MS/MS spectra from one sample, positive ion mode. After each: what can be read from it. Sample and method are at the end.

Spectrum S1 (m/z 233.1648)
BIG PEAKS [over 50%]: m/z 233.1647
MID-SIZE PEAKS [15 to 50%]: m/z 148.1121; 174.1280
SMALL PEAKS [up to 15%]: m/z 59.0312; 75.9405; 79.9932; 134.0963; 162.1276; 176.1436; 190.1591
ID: C14H21N2O+; most likely C14H20N2O as [M+H]+. No structure assigned. (p = 0.80). Retention time: 550 s.
Peak formulas, by exact mass: m/z 134.0963 C9H12N+ loss of C5H9NO; m/z 148.1121 C10H14N+ loss of C4H7NO; m/z 162.1276 C11H16N+ loss of C3H5NO; m/z 174.1280 C12H16N+ loss of C2H5NO; m/z 176.1436 C12H18N+ loss of C2H3NO; m/z 190.1591 C13H20N+ loss of HNCO; m/z 233.1647 C14H21N2O+ precursor

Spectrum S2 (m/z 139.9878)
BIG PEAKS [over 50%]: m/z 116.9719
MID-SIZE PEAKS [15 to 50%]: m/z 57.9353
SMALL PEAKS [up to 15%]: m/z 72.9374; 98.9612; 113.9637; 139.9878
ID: Reads as inorganic or metal-containing ion. (p = 0.80). Retention time: 559 s.

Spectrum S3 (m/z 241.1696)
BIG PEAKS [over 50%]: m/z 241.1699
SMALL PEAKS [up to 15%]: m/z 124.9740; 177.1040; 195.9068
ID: Ion formula probably C16H21N2+. Retention time: 555 s.

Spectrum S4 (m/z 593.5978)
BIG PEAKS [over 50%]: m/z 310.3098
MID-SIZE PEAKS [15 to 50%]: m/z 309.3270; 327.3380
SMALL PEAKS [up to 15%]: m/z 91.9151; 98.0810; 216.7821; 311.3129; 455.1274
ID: [M+H]+ of C38H76N2O2; probably CCCCCCCCCCCCCCCCCC(=O)NCCNC(=O)CCCCCCCCCCCCCCCCC or a near isomer. Likely class: Fatty Acyls. (p = 0.75). Retention time: 562 s.
Peak formulas, by exact mass: m/z 309.3270 C20H41N2+; m/z 310.3098 C20H40NO+; m/z 327.3380 C20H43N2O+
Structure candidates for C38H76N2O2 [M+H]+, most likely first: CCCCCCCCCCCCCCCCCC(=O)NCCNC(=O)CCCCCCCCCCCCCCCCC, p=0.75; other, p=0.25

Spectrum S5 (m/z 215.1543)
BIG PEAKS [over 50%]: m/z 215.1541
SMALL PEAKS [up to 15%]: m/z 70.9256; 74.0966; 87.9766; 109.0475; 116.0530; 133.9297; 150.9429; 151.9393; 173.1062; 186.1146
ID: Reads as inorganic or metal-containing ion. (p = 0.80). Retention time: 563 s.

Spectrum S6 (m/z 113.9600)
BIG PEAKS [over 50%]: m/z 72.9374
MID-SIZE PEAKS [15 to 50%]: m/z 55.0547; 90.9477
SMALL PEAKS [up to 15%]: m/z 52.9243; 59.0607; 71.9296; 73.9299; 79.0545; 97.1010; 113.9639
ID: Reads as inorganic or metal-containing ion. (p = 0.80). Retention time: 556 s.

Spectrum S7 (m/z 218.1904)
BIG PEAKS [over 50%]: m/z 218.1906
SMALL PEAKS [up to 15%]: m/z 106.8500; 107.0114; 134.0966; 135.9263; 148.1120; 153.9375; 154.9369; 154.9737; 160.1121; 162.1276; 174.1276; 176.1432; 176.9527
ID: Ion formula probably C15H24N+. (p = 0.63). Retention time: 558 s.
Peak formulas, by exact mass: m/z 134.0966 C9H12N+ loss of C6H12; m/z 148.1120 C10H14N+ loss of C5H10; m/z 160.1121 C11H14N+ loss of C4H10; m/z 162.1276 C11H16N+ loss of C4H8; m/z 174.1276 C12H16N+ loss of C3H8; m/z 176.1432 C12H18N+ loss of C3H6; m/z 218.1906 C15H24N+ precursor
Structure candidates for C15H23N [M+H]+, most likely first: 3,5,5,8,8-pentamethyl-6,7-dihydronaphthalen-2-amine, Cc1cc2c(cc1N)C(C)(C)CCC2(C)C, p=0.21; Myrmicarin 217, CCCc1c(CC)c2n3c1CCC3CCC2, p=0.15; other, p=0.64

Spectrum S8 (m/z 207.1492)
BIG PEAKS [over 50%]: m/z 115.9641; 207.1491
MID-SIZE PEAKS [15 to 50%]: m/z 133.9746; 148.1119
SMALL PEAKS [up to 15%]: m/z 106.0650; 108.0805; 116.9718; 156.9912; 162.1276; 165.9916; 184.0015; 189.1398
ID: Ion formula probably C12H19N2O+. This ion alone may not settle the call. Retention time: 551 s.

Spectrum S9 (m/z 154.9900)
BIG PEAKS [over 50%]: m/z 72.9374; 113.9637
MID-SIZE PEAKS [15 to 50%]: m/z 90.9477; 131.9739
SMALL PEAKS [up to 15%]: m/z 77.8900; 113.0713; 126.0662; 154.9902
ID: Reads as inorganic or metal-containing ion. (p = 0.80). Retention time: 564 s.

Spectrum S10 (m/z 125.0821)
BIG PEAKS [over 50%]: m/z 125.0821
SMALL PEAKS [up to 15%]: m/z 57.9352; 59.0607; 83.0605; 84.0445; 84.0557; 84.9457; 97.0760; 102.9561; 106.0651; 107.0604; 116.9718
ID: Ion formula probably C5H9N4+. Retention time: 548 s.

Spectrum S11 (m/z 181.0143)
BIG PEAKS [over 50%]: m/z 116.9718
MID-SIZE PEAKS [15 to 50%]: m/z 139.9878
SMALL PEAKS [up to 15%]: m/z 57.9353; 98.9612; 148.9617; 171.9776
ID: Reads as inorganic or metal-containing ion. (p = 0.80). Retention time: 558 s.

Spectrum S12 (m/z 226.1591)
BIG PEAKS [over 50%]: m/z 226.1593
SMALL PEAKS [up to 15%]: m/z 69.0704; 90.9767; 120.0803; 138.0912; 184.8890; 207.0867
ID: Ion formula probably C16H20N+. Retention time: 546 s.

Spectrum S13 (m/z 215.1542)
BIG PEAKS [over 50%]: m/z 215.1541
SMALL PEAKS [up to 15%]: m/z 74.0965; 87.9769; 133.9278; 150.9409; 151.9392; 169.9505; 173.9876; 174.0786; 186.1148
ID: Reads as inorganic or metal-containing ion. (p = 0.80). Retention time: 553 s.

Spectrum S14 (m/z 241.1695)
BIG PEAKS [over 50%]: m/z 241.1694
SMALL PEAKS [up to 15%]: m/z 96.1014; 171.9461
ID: Ion formula probably C16H21N2+. This scan alone may not settle the call. Retention time: 566 s.

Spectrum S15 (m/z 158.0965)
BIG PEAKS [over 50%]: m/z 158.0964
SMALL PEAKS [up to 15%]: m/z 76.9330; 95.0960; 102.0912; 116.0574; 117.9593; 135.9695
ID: Reads as inorganic or metal-containing ion. This scan alone may not settle the call. (p = 0.78). Retention time: 568 s.

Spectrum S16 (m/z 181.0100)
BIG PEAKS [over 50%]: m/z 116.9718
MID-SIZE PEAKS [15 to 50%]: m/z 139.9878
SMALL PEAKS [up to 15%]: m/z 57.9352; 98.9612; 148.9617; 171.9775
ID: Reads as inorganic or metal-containing ion. (p = 0.80). Retention time: 569 s.

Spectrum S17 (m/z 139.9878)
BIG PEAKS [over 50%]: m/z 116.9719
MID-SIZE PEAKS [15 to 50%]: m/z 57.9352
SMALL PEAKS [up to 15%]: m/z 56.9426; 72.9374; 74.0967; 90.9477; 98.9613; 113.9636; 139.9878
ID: Likely nickel adduct ion: NiC4H6N2+. (p = 0.60). Retention time: 548 s.

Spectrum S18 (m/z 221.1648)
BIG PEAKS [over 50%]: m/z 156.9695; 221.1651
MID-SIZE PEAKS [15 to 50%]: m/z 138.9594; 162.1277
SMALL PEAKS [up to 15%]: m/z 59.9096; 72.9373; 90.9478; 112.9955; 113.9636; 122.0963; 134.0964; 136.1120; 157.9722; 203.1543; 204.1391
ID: Reads as inorganic or metal-containing ion. (p = 0.80). Retention time: 556 s.

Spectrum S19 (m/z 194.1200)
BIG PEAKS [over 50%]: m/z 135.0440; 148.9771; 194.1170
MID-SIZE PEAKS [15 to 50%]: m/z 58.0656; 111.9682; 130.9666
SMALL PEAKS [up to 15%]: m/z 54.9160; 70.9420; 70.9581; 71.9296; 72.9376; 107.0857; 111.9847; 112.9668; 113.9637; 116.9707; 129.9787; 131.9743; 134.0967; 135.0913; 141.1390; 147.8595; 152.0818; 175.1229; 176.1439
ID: C11H16NO2+; most likely C11H15NO2 as [M+H]+. No structure assigned. Retention time: 550 s.

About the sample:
Source: Rattus
Acquired on: Q Exactive
Study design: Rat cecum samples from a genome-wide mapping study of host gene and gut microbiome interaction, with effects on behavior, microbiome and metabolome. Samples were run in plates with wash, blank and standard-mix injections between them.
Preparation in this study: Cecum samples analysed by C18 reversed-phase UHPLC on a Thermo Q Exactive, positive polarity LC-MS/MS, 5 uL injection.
Material: cecum
Method: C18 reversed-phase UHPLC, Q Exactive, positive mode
Project: SEED - Rat Cecum
